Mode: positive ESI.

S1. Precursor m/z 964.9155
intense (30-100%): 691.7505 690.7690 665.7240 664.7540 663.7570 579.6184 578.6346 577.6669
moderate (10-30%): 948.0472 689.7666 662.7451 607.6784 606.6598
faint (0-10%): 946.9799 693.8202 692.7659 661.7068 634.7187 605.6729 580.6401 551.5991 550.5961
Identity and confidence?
Best ion formula, uncertain: C61H120NO6+. What was isolated is the M+2 isotope of that ion. Observed at 4424 s.

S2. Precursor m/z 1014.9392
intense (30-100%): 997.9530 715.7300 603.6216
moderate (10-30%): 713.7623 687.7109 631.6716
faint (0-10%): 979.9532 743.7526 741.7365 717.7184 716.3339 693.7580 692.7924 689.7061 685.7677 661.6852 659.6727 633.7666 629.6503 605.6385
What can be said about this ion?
The ion is C65H124NO6+. A better scan would help confirm this. Observed at 4416 s.

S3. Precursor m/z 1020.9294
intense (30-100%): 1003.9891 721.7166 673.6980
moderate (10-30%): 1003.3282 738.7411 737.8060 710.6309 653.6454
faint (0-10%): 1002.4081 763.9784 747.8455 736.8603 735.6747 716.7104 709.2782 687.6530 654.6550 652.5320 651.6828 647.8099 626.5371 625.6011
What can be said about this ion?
Best ion formula, uncertain: C67H122NO5+. A better scan would help confirm this. Observed at 4408 s.

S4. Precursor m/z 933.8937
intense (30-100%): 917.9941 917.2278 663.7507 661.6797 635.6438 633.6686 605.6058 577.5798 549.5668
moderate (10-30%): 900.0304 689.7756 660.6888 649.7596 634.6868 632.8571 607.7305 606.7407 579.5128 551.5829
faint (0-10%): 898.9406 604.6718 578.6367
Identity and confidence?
Best ion formula, uncertain: C59H117N2O5+. A better scan would help confirm this. Observed at 4419 s.

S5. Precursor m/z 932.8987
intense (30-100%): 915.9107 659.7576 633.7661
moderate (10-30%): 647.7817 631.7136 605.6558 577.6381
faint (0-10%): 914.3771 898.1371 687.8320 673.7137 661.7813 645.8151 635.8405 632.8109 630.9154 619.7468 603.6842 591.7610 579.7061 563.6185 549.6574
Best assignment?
Best ion formula, uncertain: C60H118NO5+. A better scan would help confirm this. Observed at 4428 s.

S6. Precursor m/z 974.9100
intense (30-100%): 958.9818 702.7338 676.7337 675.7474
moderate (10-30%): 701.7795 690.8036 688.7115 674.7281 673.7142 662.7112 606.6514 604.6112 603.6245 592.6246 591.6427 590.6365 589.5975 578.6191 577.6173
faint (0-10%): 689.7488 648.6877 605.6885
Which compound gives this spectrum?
Best ion formula, uncertain: C62H120NO6+. Observed at 4405 s.

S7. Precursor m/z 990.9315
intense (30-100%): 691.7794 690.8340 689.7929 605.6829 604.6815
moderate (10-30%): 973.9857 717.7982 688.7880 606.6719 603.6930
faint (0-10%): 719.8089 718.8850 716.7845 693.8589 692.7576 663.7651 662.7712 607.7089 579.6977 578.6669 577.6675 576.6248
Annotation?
Best ion formula, uncertain: C63H122NO6+. What was isolated is the M+2 isotope of that ion. Observed at 4425 s.

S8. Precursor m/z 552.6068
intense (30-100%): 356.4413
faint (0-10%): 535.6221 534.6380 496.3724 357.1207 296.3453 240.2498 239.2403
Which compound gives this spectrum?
The ion is C37H78NO+. A better scan would help confirm this. Observed at 4400 s.

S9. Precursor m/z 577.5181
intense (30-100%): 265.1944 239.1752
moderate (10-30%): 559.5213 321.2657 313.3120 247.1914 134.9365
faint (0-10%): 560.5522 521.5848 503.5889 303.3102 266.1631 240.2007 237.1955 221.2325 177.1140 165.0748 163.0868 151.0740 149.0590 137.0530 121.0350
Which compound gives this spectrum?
Best ion formula, uncertain: C37H69O4+. A better scan would help confirm this. (p = 0.78). Observed at 4417 s.
Peaks: 265.1944 = C20H25+; 247.1914 = C13H27O4+; 149.0590 = C9H9O2+

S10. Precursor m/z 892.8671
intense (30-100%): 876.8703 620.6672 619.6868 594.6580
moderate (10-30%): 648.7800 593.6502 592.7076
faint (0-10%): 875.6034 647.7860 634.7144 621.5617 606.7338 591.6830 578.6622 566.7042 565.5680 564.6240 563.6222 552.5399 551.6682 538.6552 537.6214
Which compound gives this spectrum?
Best ion formula, uncertain: C57H114NO5+. Observed at 4411 s.

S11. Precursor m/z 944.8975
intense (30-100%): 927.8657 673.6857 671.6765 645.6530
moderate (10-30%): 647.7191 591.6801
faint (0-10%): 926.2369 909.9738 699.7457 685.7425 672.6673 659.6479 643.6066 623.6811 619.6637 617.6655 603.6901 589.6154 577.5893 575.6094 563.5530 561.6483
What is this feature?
Best ion formula, uncertain: C61H118NO5+. Observed at 4413 s.

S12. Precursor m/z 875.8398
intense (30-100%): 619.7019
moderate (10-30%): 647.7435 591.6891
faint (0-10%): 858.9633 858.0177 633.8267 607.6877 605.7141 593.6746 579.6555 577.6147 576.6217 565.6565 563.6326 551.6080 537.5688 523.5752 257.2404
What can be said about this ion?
The ion is C57H111O5+. A better scan would help confirm this. Observed at 4414 s.

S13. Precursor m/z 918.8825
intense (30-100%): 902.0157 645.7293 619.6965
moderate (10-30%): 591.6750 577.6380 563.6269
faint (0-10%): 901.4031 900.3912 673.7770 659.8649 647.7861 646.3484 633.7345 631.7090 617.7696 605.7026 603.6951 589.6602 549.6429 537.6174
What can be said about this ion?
Best ion formula, uncertain: C59H116NO5+. A better scan would help confirm this. (p = 0.69). Observed at 4406 s.
Peaks: 645.7293 = C46H93+

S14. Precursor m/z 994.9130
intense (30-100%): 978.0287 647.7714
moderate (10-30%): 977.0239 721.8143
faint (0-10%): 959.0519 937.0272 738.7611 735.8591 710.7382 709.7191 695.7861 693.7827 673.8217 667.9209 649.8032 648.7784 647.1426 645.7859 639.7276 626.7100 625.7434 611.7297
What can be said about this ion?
Best ion formula, uncertain: C65H120NO5+. Another ion of the same compound would help confirm this. Observed at 4403 s.

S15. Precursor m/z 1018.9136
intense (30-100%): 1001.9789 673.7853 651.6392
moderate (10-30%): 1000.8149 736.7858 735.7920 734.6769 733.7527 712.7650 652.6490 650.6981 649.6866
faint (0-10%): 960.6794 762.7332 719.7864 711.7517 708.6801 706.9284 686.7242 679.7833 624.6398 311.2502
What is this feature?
Best ion formula, uncertain: C67H120NO5+. A better scan would help confirm this. Observed at 4402 s.

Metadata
Organism: Homo sapiens
MS platform: LTQ Orbitrap Velos
Preparation in this study: MPLEx chloroform/methanol extraction; lipid (organic) phase dried and analysed by LC-MS/MS in positive mode on an LTQ Orbitrap Velos.
Treatment: MERS-CoV delta4b mutant infection
Material: Calu-3 2B4 cells
Time: 7 hours
Method: lipidomics, positive mode
Data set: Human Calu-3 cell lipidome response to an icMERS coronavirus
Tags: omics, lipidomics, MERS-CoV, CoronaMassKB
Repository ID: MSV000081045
